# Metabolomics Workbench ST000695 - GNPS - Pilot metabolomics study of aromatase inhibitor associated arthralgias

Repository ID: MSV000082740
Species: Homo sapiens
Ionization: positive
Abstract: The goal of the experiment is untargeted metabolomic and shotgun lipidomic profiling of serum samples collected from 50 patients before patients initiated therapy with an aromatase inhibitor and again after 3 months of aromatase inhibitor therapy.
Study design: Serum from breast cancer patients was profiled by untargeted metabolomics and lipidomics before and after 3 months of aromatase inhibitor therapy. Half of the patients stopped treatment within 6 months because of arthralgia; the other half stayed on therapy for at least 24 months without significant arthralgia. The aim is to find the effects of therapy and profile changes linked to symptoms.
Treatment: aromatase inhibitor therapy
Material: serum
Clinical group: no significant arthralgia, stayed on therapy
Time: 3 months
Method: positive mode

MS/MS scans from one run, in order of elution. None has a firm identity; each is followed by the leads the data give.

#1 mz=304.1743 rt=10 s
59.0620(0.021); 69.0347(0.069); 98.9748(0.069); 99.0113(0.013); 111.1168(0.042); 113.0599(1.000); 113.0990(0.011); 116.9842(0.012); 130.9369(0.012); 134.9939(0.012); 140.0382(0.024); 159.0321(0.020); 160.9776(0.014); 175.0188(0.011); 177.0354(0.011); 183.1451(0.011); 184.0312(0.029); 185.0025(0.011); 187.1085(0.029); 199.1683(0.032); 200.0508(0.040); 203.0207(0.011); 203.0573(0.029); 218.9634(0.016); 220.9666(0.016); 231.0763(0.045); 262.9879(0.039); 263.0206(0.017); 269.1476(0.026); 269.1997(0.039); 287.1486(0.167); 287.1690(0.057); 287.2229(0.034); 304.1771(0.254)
Neutral losses: NH3 to 287.1486. Tentative formulas, best first: C14H26NO6+ 0.61. Assuming C14H26NO6+: peaks explained: 287.1486 C14H23O6+, 113.0599 C6H9O2+, 111.1168 C8H15+, 69.0347 C4H5O+.

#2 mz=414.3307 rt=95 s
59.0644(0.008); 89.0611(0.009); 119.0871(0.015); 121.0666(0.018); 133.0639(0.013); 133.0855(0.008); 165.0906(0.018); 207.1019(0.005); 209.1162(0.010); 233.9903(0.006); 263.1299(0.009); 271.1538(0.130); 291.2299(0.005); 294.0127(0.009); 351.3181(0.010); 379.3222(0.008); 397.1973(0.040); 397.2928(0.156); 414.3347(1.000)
Tentative formulas, best first: C22H44N3O4+ 0.20.

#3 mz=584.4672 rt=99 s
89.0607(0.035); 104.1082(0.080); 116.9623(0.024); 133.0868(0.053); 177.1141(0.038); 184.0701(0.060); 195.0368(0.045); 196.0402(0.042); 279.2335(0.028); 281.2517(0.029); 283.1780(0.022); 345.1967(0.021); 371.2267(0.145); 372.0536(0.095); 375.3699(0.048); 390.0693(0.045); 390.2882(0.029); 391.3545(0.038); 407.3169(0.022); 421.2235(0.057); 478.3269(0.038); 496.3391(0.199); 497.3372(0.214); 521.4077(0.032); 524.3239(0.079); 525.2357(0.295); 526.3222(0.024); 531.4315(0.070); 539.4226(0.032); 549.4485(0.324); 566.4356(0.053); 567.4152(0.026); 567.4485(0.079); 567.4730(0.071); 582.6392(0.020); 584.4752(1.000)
Small ions: 133.0868 C6H13O3+, 104.1082 C5H14NO+, 89.0607 C4H9O2+. Possible markers: 133.0868 (polyethylene glycol unit), 104.1082 (choline).
